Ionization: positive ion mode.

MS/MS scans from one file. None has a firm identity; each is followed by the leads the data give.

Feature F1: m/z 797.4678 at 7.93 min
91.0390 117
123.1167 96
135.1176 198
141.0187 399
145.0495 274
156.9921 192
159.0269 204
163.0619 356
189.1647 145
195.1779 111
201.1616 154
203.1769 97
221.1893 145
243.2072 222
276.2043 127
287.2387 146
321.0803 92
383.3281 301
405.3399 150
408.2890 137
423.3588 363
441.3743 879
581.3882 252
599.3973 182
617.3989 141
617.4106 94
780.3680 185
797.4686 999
The ion is C42H69O14+.

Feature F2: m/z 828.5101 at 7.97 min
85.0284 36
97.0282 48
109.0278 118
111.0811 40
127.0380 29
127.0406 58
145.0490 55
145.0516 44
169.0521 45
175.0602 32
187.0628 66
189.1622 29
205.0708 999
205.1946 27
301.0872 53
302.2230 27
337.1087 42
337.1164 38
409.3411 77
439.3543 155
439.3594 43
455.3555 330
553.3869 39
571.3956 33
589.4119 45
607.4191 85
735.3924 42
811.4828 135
Best ion formula, uncertain: C43H74NO14+. (p = 0.81).
Fragment ions: 97.0282 C5H5O2+ | 109.0278 C6H5O2+ | 111.0811 C7H11O+ | 145.0490 C6H9O4+ | 205.0708 C8H13O6+ | 455.3555 C33H45N+• | 607.4191 C35H59O8+ | 811.4828 C43H71O14+ (loss of NH3)

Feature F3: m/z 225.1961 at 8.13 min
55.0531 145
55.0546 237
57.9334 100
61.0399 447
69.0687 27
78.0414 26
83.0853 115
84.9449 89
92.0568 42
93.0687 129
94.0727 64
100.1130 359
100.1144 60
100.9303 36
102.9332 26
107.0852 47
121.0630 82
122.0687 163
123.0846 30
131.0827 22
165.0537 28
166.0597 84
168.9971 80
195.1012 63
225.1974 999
[M+H]+ of C13H24N2O, probably Dicyclohexylurea, O=C(NC1CCCCC1)NC1CCCCC1. (p = 0.71).
Structure candidates for C13H24N2O [M+H]+, most likely first: Dicyclohexylurea, O=C(NC1CCCCC1)NC1CCCCC1: 71% | something else: 29%
Fragment ions: 55.0546 C4H7+ | 83.0853 C6H11+ (piece *C1CCCCC1) | 100.1130 C6H14N+ (piece *NC1CCCCC1) | 107.0852 C8H11+ | 225.1974 C13H25N2O+ (precursor)

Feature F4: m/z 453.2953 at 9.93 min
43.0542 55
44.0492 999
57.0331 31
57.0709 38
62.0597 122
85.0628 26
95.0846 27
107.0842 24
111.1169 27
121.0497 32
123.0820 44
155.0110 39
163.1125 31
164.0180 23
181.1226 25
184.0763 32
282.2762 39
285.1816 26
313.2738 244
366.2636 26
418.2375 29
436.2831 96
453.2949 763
Candidate ion formulas, none certain: C24H41N2O6+ (score 0.38, explains 61%). Small ions: 62.0597 C2H8NO+, 44.0492 C2H6N+, 43.0542 C3H7+.

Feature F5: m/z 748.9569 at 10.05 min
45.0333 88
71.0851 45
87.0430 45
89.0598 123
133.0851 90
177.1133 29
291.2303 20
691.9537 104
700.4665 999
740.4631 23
Small ions: 89.0598 C4H9O2+, 45.0333 C2H5O+.

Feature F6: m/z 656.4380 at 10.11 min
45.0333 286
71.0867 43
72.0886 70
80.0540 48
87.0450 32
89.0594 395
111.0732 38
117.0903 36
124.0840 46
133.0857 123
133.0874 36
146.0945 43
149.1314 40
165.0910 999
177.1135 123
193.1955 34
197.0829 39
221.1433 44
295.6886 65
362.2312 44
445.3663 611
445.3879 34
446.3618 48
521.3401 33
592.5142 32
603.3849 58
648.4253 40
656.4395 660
Small ions: 165.0910 C10H13O2+, 133.0857 C6H13O3+, 89.0594 C4H9O2+, 45.0333 C2H5O+. Possible markers: 89.0594 (polyethylene glycol unit).

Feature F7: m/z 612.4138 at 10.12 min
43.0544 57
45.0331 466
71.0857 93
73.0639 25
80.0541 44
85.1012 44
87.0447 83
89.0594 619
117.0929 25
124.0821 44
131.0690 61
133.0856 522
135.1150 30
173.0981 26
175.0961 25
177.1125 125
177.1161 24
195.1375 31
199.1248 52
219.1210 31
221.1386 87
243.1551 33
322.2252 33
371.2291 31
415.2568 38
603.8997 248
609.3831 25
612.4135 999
Small ions: 133.0856 C6H13O3+, 89.0594 C4H9O2+, 85.1012 C6H13+, 71.0857 C5H11+, 45.0331 C2H5O+, 43.0544 C3H7+. Possible markers: 133.0856 (polyethylene glycol unit), 89.0594 (polyethylene glycol unit).

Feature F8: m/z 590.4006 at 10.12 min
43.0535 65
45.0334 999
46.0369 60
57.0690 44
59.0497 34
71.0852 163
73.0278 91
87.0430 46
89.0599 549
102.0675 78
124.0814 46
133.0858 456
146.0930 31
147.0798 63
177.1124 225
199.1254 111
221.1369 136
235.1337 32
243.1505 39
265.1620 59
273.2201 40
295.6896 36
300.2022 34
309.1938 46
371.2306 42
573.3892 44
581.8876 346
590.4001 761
Candidate ion formulas, none certain: C29H56N3O9+ (score 0.52, explains 62%). If C29H56N3O9+: assigned ions: 177.1124 C8H17O4+, 147.0798 C10H11O+, 133.0858 C6H13O3+, 89.0599 C4H9O2+, 73.0278 C3H5O2+, 71.0852 C5H11+, 57.0690 C4H9+, 45.0334 C2H5O+, 43.0535 C3H7+.

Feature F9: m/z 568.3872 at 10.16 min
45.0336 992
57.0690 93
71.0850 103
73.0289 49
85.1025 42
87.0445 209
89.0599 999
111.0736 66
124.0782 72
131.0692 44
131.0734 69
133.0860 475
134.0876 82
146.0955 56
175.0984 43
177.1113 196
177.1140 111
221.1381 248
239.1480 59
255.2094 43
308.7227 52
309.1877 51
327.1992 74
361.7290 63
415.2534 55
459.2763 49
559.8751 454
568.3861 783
Small ions: 133.0860 C6H13O3+, 89.0599 C4H9O2+, 87.0445 C4H7O2+, 45.0336 C2H5O+. Possible markers: 133.0860 (polyethylene glycol unit), 89.0599 (polyethylene glycol unit).

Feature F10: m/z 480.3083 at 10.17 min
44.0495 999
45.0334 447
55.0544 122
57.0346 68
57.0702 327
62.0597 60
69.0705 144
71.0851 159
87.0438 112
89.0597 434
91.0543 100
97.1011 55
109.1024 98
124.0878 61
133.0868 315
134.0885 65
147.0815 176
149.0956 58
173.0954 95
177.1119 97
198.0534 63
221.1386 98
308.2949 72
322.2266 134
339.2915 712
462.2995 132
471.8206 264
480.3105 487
Likely the lipid LPE 18:1 (C23H46NO7P, [M+H]+). (p = 0.82).
Fragment ions: 44.0495 C2H6N+ | 45.0334 C2H5O+ | 55.0544 C4H7+ | 57.0702 C4H9+ | 62.0597 C2H8NO+ | 69.0705 C5H9+ | 71.0851 C5H11+ | 87.0438 C4H7O2+ | 89.0597 C4H9O2+ | 91.0543 C7H7+ | 97.1011 C7H13+ | 133.0868 C6H13O3+ | 147.0815 C10H11O+ | 149.0956 C10H13O+ | 173.0954 C12H13O+ | 177.1119 C8H17O4+ | 198.0534 C5H13NO5P+ | 308.2949 C20H38NO+ | 480.3105 C23H47NO7P+ (precursor)

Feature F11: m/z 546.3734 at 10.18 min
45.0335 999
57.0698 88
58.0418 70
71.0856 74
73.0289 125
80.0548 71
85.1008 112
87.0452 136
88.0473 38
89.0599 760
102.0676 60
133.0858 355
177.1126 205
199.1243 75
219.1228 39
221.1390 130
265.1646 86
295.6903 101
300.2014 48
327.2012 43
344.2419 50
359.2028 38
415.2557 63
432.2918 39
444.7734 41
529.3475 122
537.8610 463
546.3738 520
Neutral losses: NH3 to 529.3475. Small ions: 133.0858 C6H13O3+, 89.0599 C4H9O2+, 85.1008 C6H13+, 73.0289 C3H5O2+, 71.0856 C5H11+, 57.0698 C4H9+, 45.0335 C2H5O+. Possible markers: 133.0858 (polyethylene glycol unit), 89.0599 (polyethylene glycol unit).

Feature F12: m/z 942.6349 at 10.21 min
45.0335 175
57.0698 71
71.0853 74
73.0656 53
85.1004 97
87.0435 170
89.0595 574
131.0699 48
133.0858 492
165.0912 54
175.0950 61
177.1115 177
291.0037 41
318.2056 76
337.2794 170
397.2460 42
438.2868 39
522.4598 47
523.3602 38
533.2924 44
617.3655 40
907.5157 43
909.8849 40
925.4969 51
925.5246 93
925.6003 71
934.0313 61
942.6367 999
Small ions: 165.0912 C10H13O2+, 133.0858 C6H13O3+, 131.0699 C6H11O3+, 89.0595 C4H9O2+, 71.0853 C5H11+, 57.0698 C4H9+, 45.0335 C2H5O+. Possible markers: 133.0858 (polyethylene glycol unit), 89.0595 (polyethylene glycol unit).

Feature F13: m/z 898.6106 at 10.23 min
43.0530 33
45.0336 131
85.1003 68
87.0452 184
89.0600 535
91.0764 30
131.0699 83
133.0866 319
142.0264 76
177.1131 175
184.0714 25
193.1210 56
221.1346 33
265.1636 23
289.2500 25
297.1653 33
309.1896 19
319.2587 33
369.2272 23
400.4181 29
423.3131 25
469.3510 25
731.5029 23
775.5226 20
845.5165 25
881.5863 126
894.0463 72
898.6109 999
Tentatively CCCCCCCCCc1ccc(OCCOCCOCCOCCOCCOCCOCCOCCOCCOCCOCCOCCOCCOCCOCCO)cc1 or a related isomer (C45H84O16, [M+NH4]+). (p = 0.51).
Structure candidates for C45H84O16 [M+NH4]+, most likely first: CCCCCCCCCc1ccc(OCCOCCOCCOCCOCCOCCOCCOCCOCCOCCOCCOCCOCCOCCOCCO)cc1: 44% | CCCCCCC(C)(C)c1ccc(OCCOCCOCCOCCOCCOCCOCCOCCOCCOCCOCCOCCOCCOCCOCCO)cc1: 7% | CCC(C)CCC(CC)c1ccc(OCCOCCOCCOCCOCCOCCOCCOCCOCCOCCOCCOCCOCCOCCOCCO)cc1: 5% | CCCCCCCCCc1ccccc1OCCOCCOCCOCCOCCOCCOCCOCCOCCOCCOCCOCCOCCOCCOCCO: 4% | something else: 40%
Fragment ions: 45.0336 C2H5O+ | 85.1003 C6H13+ | 89.0600 C4H9O2+ | 131.0699 C6H11O3+ | 133.0866 C6H13O3+ | 142.0264 C6H6O4+• | 177.1131 C8H17O4+ | 369.2272 C20H33O6+ | 898.6109 C45H88NO16+ (precursor)

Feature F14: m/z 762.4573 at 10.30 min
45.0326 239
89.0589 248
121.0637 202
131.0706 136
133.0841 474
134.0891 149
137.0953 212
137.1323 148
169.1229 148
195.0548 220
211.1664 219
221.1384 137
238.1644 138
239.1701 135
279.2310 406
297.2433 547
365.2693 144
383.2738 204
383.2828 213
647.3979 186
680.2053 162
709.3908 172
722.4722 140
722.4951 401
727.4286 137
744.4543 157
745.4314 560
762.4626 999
Neutral losses: NH3 to 745.4314. Small ions: 137.1323 C10H17+, 131.0706 C6H11O3+.

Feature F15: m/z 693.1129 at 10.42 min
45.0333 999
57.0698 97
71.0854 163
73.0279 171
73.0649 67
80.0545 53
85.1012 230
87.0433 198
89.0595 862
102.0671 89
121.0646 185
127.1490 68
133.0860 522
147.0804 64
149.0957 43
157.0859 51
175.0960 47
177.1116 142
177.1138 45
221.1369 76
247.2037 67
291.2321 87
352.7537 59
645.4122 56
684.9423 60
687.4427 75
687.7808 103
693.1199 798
Small ions: 157.0859 C8H13O3+, 133.0860 C6H13O3+, 121.0646 C8H9O+, 89.0595 C4H9O2+, 85.1012 C6H13+, 73.0649 C4H9O+, 71.0854 C5H11+, 57.0698 C4H9+, 45.0333 C2H5O+. Possible markers: 133.0860 (polyethylene glycol unit), 89.0595 (polyethylene glycol unit).
